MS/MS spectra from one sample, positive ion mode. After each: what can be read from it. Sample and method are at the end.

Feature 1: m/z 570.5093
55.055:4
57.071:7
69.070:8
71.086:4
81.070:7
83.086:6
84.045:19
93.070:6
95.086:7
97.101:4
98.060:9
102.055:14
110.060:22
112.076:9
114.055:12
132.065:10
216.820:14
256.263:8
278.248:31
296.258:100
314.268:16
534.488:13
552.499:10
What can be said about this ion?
A weak lead: Cer 34:1;O4, C34H67NO5, [M+H]+. Estimated probability 0.79. Retention time: 14.6 min.
Fragment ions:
55.055 = C4H7+
57.071 = C4H9+
69.070 = C5H9+
71.086 = C5H11+
81.070 = C6H9+
83.086 = C6H11+
84.045 = C4H6NO+
93.070 = C7H9+
95.086 = C7H11+
97.101 = C7H13+
98.060 = C5H8NO+
102.055 = C4H8NO2+
110.060 = C6H8NO+
112.076 = C6H10NO+
114.055 = C5H8NO2+
132.065 = C5H10NO3+
278.248 = C18H32NO+
296.258 = C18H34NO2+
552.499 = C34H66NO4+ (loss of H2O)

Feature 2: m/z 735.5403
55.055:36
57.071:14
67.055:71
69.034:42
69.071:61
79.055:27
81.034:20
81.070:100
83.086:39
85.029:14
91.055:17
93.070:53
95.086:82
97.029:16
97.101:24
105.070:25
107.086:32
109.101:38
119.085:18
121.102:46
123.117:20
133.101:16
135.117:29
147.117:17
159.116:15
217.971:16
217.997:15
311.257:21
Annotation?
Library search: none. Formula: undetermined. Small ions: 147.117 C11H15+, 135.117 C10H15+, 133.101 C10H13+, 123.117 C9H15+, 121.102 C9H13+, 119.085 C9H11+, 109.101 C8H13+, 107.086 C8H11+, 105.070 C8H9+, 97.101 C7H13+, 97.029 C5H5O2+, 95.086 C7H11+, 93.070 C7H9+, 91.055 C7H7+, 85.029 C4H5O2+, 83.086 C6H11+, 81.070 C6H9+, 81.034 C5H5O+, 79.055 C6H7+, 69.071 C5H9+, 69.034 C4H5O+. Retention time: 14.4 min.

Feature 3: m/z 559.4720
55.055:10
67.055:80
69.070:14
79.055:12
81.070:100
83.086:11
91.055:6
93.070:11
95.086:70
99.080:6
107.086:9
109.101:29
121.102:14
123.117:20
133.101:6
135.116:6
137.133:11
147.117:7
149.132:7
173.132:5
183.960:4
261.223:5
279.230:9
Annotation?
Best ion formula, uncertain: C36H63O4+. Estimated probability 0.82. Retention time: 14.6 min.
Fragment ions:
55.055 = C4H7+
67.055 = C5H7+
69.070 = C5H9+
79.055 = C6H7+
81.070 = C6H9+
83.086 = C6H11+
91.055 = C7H7+
93.070 = C7H9+
95.086 = C7H11+
99.080 = C6H11O+
107.086 = C8H11+
109.101 = C8H13+
121.102 = C9H13+
123.117 = C9H15+
133.101 = C10H13+
135.116 = C10H15+
137.133 = C10H17+
147.117 = C11H15+
149.132 = C11H17+
261.223 = C18H29O+

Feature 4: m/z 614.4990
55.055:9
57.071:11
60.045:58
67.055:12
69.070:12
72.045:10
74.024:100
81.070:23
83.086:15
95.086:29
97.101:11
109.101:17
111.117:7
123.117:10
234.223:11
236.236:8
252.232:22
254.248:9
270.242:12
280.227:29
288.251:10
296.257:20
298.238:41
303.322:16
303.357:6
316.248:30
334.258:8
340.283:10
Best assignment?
Best ion formula, uncertain: C35H68NO7+. Likely class: Fatty Acyls. Estimated probability 0.89. Retention time: 14.7 min.
Fragment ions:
55.055 = C4H7+
57.071 = C4H9+
67.055 = C5H7+
69.070 = C5H9+
81.070 = C6H9+
83.086 = C6H11+
95.086 = C7H11+
97.101 = C7H13+
109.101 = C8H13+
111.117 = C8H15+
123.117 = C9H15+
234.223 = C16H28N+
254.248 = C16H32NO+
280.227 = C17H30NO2+
298.238 = C17H32NO3+
316.248 = C17H34NO4+

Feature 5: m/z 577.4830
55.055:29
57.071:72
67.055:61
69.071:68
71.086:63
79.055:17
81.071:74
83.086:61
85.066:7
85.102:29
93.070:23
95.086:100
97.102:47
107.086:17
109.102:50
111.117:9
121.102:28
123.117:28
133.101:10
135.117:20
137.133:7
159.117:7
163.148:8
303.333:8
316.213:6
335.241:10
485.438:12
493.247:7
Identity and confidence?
Best ion formula, uncertain: C36H65O5+. Retention time: 15.1 min.
Fragment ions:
55.055 = C4H7+
57.071 = C4H9+
67.055 = C5H7+
69.071 = C5H9+
71.086 = C5H11+
79.055 = C6H7+
81.071 = C6H9+
83.086 = C6H11+
85.066 = C5H9O+
85.102 = C6H13+
93.070 = C7H9+
95.086 = C7H11+
97.102 = C7H13+
107.086 = C8H11+
109.102 = C8H13+
111.117 = C8H15+
121.102 = C9H13+
123.117 = C9H15+
133.101 = C10H13+
135.117 = C10H15+
137.133 = C10H17+
159.117 = C12H15+
163.148 = C12H19+
485.438 = C33H57O2+ (loss of C3H8O3)

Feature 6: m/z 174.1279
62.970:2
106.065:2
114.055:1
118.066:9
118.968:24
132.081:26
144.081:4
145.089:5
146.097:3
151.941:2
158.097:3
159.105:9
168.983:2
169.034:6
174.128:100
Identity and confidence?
[M+H]+ of C12H15N, probably 2,2,4-Trimethyl-1,2-dihydroquinoline, CC1=CC(C)(C)Nc2ccccc21. Likely class: Quinolines and derivatives. Estimated probability 0.86. Retention time: 15.3 min.
Fragment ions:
106.065 = C7H8N+ (loss of C5H8)
118.066 = C8H8N+ (loss of C4H8)
132.081 = C9H10N+ (loss of C3H6)
144.081 = C10H10N+ (loss of C2H6)
145.089 = C10H11N+•
146.097 = C10H12N+ (loss of C2H4)
158.097 = C11H12N+ (loss of CH4)
159.105 = C11H13N+•
174.128 = C12H16N+ (precursor)
Possible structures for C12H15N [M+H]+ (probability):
86% 2,2,4-Trimethyl-1,2-dihydroquinoline, CC1=CC(C)(C)Nc2ccccc21
14% not listed

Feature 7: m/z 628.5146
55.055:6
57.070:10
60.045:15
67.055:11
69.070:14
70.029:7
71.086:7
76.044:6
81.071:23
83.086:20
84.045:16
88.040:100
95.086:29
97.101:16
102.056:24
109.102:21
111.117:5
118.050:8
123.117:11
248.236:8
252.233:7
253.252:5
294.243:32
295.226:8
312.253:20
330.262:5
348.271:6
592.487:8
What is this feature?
Best ion formula, uncertain: C36H70NO7+. Estimated probability 0.54. Retention time: 14.3 min.
Fragment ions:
55.055 = C4H7+
57.070 = C4H9+
67.055 = C5H7+
69.070 = C5H9+
71.086 = C5H11+
81.071 = C6H9+
83.086 = C6H11+
95.086 = C7H11+
97.101 = C7H13+
109.102 = C8H13+
111.117 = C8H15+
123.117 = C9H15+
252.233 = C16H30NO+
253.252 = C17H33O+
294.243 = C18H32NO2+
312.253 = C18H34NO3+

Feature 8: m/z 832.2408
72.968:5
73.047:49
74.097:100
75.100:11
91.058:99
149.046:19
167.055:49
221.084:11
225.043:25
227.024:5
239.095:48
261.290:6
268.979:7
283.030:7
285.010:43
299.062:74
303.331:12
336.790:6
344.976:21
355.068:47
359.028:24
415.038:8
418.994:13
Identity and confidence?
Likely siloxane background ion. Estimated probability 0.95. Retention time: 14.6 min.

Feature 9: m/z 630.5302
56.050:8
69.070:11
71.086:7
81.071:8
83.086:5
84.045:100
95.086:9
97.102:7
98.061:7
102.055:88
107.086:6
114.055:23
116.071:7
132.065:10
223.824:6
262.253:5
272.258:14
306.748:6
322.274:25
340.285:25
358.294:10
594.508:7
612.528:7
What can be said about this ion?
Best ion formula, uncertain: C36H72NO7+. Estimated probability 0.60. Retention time: 14.8 min.
Fragment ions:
56.050 = C3H6N+
69.070 = C5H9+
71.086 = C5H11+
81.071 = C6H9+
83.086 = C6H11+
84.045 = C4H6NO+
95.086 = C7H11+
97.102 = C7H13+
98.061 = C5H8NO+
102.055 = C4H8NO2+
107.086 = C8H11+
114.055 = C5H8NO2+
116.071 = C5H10NO2+
132.065 = C5H10NO3+
262.253 = C18H32N+
272.258 = C16H34NO2+
340.285 = C20H38NO3+

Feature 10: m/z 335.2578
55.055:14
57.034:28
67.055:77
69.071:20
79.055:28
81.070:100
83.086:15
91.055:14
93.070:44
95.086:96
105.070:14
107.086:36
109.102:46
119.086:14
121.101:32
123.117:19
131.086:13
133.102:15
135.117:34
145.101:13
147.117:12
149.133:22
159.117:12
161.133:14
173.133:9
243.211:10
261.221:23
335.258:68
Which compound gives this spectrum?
A weak lead: MG 18:3, C21H36O4, [M+H-H2O]+. Estimated probability 0.59. Retention time: 14.8 min.
Fragment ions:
55.055 = C4H7+
57.034 = C3H5O+
67.055 = C5H7+
69.071 = C5H9+
79.055 = C6H7+
81.070 = C6H9+
83.086 = C6H11+
91.055 = C7H7+
93.070 = C7H9+
95.086 = C7H11+
105.070 = C8H9+
107.086 = C8H11+
109.102 = C8H13+
119.086 = C9H11+
121.101 = C9H13+
123.117 = C9H15+
131.086 = C10H11+
133.102 = C10H13+
135.117 = C10H15+
145.101 = C11H13+
147.117 = C11H15+
149.133 = C11H17+
159.117 = C12H15+
161.133 = C12H17+
173.133 = C13H17+
243.211 = C18H27+ (loss of C3H8O3)
261.221 = C18H29O+ (loss of C3H6O2)
335.258 = C21H35O3+ (precursor)

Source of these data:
Organism or sample type: Phormidium molle SAG 26.99
Mass spectrometer: Q Exactive HF
Sample metadata: extract: methanol-water (4:1); method: C18 reverse phase, positive ESI, Q Exactive HF; material: cell pellet
Study: Native metabolomics cyanobacteria protease screen
